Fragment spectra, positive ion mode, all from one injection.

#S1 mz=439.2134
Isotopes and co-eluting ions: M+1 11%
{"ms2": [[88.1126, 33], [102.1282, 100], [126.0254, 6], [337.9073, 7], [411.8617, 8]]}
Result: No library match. Formula: undetermined. By mass alone: 102.1282 C6H16N+, 88.1126 C5H14N+. Retention 11.4 min. Energy setting: 25.

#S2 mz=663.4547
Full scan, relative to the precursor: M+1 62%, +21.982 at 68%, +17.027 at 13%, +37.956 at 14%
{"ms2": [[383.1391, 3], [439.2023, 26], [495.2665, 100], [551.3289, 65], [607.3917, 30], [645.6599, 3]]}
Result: [M+H]+ of C42H63O4P, probably Tris(2,4-di-tert-butylphenyl)phosphate, CC(C)(C)c1ccc(OP(=O)(Oc2ccc(C(C)(C)C)cc2C(C)(C)C)Oc2ccc(C(C)(C)C)cc2C(C)(C)C)c(C(C)(C)C)c1. Retention 11.3 min. Energy setting: 25.

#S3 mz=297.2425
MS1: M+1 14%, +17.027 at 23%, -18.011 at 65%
{"ms2": [[81.0705, 37, "C6H9+"], [95.0860, 56, "C7H11+"], [99.0811, 20, "C6H11O+ loss of C12H22O2"], [109.1014, 25, "C8H13+ loss of C10H20O3"], [121.1014, 30, "C9H13+ loss of C9H20O3"], [123.1171, 27, "C9H15+ loss of C9H18O3"], [135.1169, 21, "C10H15+ loss of C8H18O3"], [243.2113, 22, "C18H27+ loss of 3 H2O"], [261.2218, 27, "C18H29O+ loss of 2 H2O"], [279.2319, 100]]}
Result: Ion formula C18H33O3+; adduct and structure open. (p = 1.00). Retention 11.6 min. Energy setting: 25.

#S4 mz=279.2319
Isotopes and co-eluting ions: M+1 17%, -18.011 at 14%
{"ms2": [[80.9486, 99], [81.0704, 23, "C6H9+ loss of C12H22O2"], [93.0704, 26, "C7H9+ loss of C11H22O2"], [95.0864, 36, "C7H11+ loss of C11H20O2"], [121.1013, 32, "C9H13+ loss of C9H18O2"], [123.1169, 19, "C9H15+ loss of C9H16O2"], [135.0811, 15, "C9H11O+ loss of C9H20O"], [149.0236, 27], [261.2215, 27], [279.2324, 100, "precursor"]]}
Result: Ion formula C18H31O2+; adduct and structure open. (p = 1.00). Retention 11.3 min. Energy setting: 25.

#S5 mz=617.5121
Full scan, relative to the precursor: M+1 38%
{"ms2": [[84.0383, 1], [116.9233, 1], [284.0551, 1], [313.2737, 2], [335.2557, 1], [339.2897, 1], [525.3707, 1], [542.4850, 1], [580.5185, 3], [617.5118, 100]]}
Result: Ion formula C37H70NaO5+; adduct and structure open. A better scan would help confirm this. Retention 11.6 min. Energy setting: 25.

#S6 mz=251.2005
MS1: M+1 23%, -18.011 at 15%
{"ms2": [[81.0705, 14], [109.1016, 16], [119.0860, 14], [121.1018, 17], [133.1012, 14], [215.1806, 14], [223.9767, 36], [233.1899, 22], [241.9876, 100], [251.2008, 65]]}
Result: Ion formula C16H27O2+; adduct and structure open. Retention 11.4 min. Energy setting: 25.

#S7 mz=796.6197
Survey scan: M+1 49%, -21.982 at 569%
{"ms2": [[81.9492, 6], [85.1018, 19, "C6H13+"], [86.0971, 35, "C5H12N+"], [146.9819, 52, "C2H5NaO4P+"], [184.0731, 22, "C9H12O4+•"], [494.2434, 4], [591.5702, 23, "C37H76NaO3+"], [613.5563, 16, "C39H74NaO3+ loss of C5H14NO4P"], [737.5453, 100], [796.6194, 52, "precursor"]]}
Result: Best ion formula, uncertain: C44H88NNaO7P+. Class: Glycerophospholipids. (p = 0.76). Retention 11.7 min. Energy setting: 25.

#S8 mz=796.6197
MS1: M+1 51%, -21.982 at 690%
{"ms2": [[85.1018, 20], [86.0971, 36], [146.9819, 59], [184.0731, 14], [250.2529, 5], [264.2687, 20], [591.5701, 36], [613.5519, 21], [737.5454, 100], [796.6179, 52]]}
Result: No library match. Formula: undetermined. By mass alone: 86.0971 C5H12N+, 85.1018 C6H13+. Retention 11.4 min. Energy setting: 25.

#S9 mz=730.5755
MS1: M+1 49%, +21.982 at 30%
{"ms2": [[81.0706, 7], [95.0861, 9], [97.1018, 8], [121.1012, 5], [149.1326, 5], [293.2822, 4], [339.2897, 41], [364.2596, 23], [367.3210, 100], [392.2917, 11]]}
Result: Ion formula C41H81NO7P+; adduct and structure open. Retention 11.4 min. Energy setting: 25.

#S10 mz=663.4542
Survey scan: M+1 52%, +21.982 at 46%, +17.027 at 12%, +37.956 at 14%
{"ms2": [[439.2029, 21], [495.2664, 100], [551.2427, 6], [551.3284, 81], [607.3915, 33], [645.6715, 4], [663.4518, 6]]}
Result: [M+H]+ of C42H63O4P, probably Tris(2,4-di-tert-butylphenyl)phosphate, CC(C)(C)c1ccc(OP(=O)(Oc2ccc(C(C)(C)C)cc2C(C)(C)C)Oc2ccc(C(C)(C)C)cc2C(C)(C)C)c(C(C)(C)C)c1. Retention 11.5 min. Energy setting: 25.

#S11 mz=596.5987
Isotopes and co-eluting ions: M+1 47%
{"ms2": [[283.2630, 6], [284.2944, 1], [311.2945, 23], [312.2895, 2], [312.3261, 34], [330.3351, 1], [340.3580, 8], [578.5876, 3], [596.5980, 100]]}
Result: Ion formula C38H78NO3+; adduct and structure open. Retention 11.3 min. Energy setting: 25.

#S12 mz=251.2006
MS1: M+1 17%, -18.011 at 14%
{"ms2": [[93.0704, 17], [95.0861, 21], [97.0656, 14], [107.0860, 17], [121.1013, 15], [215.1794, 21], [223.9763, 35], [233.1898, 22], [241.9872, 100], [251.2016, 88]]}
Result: Ion formula C16H27O2+; adduct and structure open. Retention 11.3 min. Energy setting: 25.

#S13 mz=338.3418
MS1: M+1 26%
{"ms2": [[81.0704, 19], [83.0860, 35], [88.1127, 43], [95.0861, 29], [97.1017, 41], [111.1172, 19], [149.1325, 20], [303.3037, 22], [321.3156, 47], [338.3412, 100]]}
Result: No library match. Formula: undetermined. Losses from the precursor: NH3 to 321.3156. By mass alone: 111.1172 C8H15+, 97.1017 C7H13+, 95.0861 C7H11+, 88.1127 C5H14N+, 83.0860 C6H11+, 81.0704 C6H9+. Retention 11.5 min. Energy setting: 25.

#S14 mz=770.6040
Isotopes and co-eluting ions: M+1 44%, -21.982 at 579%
{"ms2": [[85.1017, 21, "C6H13+"], [86.0971, 36, "C5H12N+"], [99.1176, 5, "C7H15+"], [146.9821, 50, "C2H5NaO4P+"], [184.0732, 21], [342.9871, 4], [565.5549, 32], [587.5334, 16], [711.5298, 100], [770.6039, 44, "precursor"]]}
Result: Ion formula C42H86NNaO7P+; adduct and structure open. Class: Glycerophospholipids. This ion alone may not settle the call. (p = 0.98). Retention 11.3 min. Energy setting: 25.

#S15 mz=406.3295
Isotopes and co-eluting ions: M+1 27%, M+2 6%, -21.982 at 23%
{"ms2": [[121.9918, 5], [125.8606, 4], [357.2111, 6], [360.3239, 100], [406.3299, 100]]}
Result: Best ion formula, uncertain: C23H45NNaO3+. Retention 11.3 min. Energy setting: 25.

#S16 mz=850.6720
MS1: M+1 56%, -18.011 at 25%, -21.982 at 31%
{"ms2": [[86.0971, 6, "C5H12N+"], [146.9821, 4], [167.9805, 3], [184.0735, 94, "C5H15NO4P+"], [850.6844, 100]]}
Result: Probably PC O-42:5, C50H92NO7P, as [M+H]+. (p = 0.88). Retention 11.4 min. Energy setting: 25.

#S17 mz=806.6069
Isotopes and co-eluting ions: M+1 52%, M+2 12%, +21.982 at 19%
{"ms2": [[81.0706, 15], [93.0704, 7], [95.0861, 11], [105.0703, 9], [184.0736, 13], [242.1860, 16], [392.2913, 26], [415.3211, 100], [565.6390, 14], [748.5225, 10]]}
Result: Ion formula C47H85NO7P+; adduct and structure open. Retention 11.4 min. Energy setting: 25.

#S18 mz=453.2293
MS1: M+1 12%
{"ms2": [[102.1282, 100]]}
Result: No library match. Formula: undetermined. By mass alone: 102.1282 C6H16N+. Retention 11.4 min. Energy setting: 25.

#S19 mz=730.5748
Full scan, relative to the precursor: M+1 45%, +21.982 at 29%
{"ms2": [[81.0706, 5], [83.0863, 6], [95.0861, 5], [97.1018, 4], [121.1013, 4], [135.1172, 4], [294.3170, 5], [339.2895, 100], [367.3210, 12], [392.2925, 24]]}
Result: Ion formula C41H81NO7P+; adduct and structure open. Retention 11.6 min. Energy setting: 25.

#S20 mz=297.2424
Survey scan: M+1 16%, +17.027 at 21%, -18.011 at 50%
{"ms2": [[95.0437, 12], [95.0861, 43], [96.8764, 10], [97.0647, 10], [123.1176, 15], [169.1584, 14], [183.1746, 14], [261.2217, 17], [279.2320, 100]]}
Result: Ion formula C18H33O3+; adduct and structure open. Retention 11.4 min. Energy setting: 25.

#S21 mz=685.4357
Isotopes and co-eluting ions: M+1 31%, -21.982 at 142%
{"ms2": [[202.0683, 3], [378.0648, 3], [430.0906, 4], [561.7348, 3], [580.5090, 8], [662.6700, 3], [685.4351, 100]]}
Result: Ion formula C42H63NaO4P+; adduct and structure open. This ion alone may not settle the call. Retention 11.5 min. Energy setting: 25.

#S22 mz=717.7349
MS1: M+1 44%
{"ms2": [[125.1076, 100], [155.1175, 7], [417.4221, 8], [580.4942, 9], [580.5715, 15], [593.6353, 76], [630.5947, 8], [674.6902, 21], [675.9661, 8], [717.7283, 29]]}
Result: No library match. Formula candidates: C46H93N4O+ (score 0.21, explains 47%). By mass alone: 125.1076 C7H13N2+. Retention 11.4 min. Energy setting: 25.

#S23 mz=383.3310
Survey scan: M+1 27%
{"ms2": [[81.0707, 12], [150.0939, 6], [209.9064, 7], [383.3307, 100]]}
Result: Best ion formula, uncertain: C27H43O+. Retention 11.2 min. Energy setting: 25.

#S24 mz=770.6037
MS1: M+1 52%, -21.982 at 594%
{"ms2": [[79.0589, 7], [85.1020, 17, "C6H13+"], [86.0972, 38, "C5H12N+"], [146.9818, 44, "C2H5NaO4P+"], [184.0739, 18], [316.6830, 5], [565.5577, 32, "C37H73O3+"], [587.5385, 11, "C37H72NaO3+ loss of C5H14NO4P"], [711.5299, 100], [770.6085, 54, "precursor"]]}
Result: Ion formula C42H86NNaO7P+; adduct and structure open. Class: Glycerophospholipids. This ion alone may not settle the call. (p = 0.98). Retention 11.6 min. Energy setting: 25.

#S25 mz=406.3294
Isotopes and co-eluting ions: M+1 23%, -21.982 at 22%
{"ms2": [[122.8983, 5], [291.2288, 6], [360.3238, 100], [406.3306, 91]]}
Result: Best ion formula, uncertain: C23H45NNaO3+. Retention 11.7 min. Energy setting: 25.

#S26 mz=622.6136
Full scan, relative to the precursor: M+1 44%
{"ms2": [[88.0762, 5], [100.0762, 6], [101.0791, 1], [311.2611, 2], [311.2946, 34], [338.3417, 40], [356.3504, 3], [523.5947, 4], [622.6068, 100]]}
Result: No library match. Formula: undetermined. By mass alone: 100.0762 C5H10NO+, 88.0762 C4H10NO+. Retention 11.6 min. Energy setting: 25.

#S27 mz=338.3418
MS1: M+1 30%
{"ms2": [[83.0860, 22, "C6H11+"], [88.1127, 59, "C5H14N+"], [95.0864, 20, "C7H11+"], [97.1018, 28, "C7H13+"], [100.0765, 18, "C5H10NO+"], [111.1172, 21, "C8H15+"], [149.1324, 15, "C11H17+ loss of C11H27NO"], [303.3047, 28], [321.3152, 29], [338.3414, 100, "precursor"]]}
Result: C22H44NO+; most likely C22H43NO as [M+H]+. No structure assigned. Class: Fatty Acyls. (p = 0.91). Retention 11.4 min. Energy setting: 25.

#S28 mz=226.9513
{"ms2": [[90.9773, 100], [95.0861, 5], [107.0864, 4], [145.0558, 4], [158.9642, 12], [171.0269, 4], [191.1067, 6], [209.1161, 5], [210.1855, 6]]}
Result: Probably not a sample metabolite as such: salt cluster ion, C3HO4F3Na3+. (p = 0.97). Retention 11.6 min. Energy setting: 25.

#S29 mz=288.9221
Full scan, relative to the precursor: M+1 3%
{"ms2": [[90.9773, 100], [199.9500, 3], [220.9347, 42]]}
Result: Reads as inorganic or metal-containing ion. (p = 0.65). Retention 11.3 min. Energy setting: 25.

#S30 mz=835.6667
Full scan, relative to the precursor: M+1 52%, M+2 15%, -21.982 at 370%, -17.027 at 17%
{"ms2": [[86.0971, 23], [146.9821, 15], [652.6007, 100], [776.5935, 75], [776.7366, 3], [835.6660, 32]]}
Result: Ion formula C47H93N2NaO6P+; adduct and structure open. Retention 11.6 min. Energy setting: 25.

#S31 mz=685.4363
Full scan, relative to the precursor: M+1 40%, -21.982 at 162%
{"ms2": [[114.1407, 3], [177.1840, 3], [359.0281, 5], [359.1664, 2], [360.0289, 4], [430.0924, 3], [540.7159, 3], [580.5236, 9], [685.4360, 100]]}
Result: Ion formula C42H63NaO4P+; adduct and structure open. This ion alone may not settle the call. Retention 11.3 min. Energy setting: 25.

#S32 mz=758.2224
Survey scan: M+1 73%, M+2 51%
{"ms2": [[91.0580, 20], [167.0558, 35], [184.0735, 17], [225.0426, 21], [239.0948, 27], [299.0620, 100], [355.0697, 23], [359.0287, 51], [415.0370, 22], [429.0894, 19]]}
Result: Reads as siloxane background ion. (p = 0.95). Retention 11.6 min. Energy setting: 25.

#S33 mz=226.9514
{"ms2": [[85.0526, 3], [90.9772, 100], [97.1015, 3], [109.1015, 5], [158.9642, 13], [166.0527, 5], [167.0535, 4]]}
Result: Probably not a sample metabolite as such: salt cluster ion, C3HO4F3Na3+. (p = 0.97). Retention 11.5 min. Energy setting: 25.

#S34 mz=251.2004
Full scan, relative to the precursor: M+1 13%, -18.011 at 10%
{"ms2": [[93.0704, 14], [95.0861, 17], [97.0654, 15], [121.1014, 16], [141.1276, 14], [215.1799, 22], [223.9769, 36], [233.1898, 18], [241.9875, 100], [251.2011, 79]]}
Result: Ion formula C16H27O2+; adduct and structure open. Retention 11.6 min. Energy setting: 25.

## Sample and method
Organism: Homo sapiens
Instrument: Thermo Q Exactive Orbitrap
Sample: blank injection
Medium: DMEM with 10% fetal bovine serum
Material: renal cancer cells
Strain: RCC4
Extract: methanol-chloroform lipid extraction
Genotype: control shRNA (shNC)
Method: positive ion mode
Study: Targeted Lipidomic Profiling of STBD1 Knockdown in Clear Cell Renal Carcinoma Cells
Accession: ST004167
